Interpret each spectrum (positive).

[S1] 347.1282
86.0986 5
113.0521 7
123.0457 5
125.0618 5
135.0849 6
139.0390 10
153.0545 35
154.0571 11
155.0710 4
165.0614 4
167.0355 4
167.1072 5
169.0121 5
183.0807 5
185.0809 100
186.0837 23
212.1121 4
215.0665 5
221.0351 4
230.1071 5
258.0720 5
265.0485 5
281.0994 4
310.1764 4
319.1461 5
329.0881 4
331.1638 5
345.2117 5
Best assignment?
Fragments with one fitting formula: 153.0545 C8H9O3+, 139.0390 C7H7O3+. Formula: undetermined. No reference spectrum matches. It comes off at 1.6 min.

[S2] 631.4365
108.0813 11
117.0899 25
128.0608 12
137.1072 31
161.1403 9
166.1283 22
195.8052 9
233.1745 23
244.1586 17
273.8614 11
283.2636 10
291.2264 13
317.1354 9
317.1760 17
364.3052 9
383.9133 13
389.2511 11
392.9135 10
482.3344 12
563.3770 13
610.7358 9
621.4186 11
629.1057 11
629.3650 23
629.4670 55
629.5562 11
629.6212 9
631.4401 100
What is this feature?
Fragments with one fitting formula: 137.1072 C8H13N2+, 108.0813 C7H10N+. Formula: undetermined. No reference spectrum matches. It comes off at 9.4 min.

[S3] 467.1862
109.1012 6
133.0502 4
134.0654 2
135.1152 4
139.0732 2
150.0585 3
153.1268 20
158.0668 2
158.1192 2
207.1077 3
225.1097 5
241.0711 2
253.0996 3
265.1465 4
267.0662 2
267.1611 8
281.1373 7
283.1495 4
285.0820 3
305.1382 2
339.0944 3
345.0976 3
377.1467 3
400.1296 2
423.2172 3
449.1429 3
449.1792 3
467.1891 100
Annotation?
Tentative composition C21H32NaO10+. This scan alone may not settle the call. (p = 0.75). It comes off at 2.4 min.
Fragment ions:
- 109.1012 C8H13+
- 133.0502 C5H9O4+
- 139.0732 C6H12NaO2+
- 153.1268 C10H17O+
- 225.1097 C10H18NaO4+
- 241.0711 C11H13O6+
- 253.0996 C20H13+
- 281.1373 C15H21O5+ loss of C6H11NaO5
- 285.0820 C9H17O10+ loss of C12H15Na
- 305.1382 C17H21O5+ loss of C4H11NaO5
- 449.1792 C21H30NaO9+ loss of H2O
- 467.1891 C21H32NaO10+ (precursor)

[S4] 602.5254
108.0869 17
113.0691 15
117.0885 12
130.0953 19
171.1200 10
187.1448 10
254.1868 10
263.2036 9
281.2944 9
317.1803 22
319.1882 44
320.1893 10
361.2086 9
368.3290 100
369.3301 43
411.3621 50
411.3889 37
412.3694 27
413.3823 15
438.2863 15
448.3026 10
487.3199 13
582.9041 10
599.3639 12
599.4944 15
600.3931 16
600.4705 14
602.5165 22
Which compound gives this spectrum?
Ranked ion formulas (unconfirmed): C37H68N3O3+ (31% of fragment height). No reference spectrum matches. It comes off at 9.1 min.
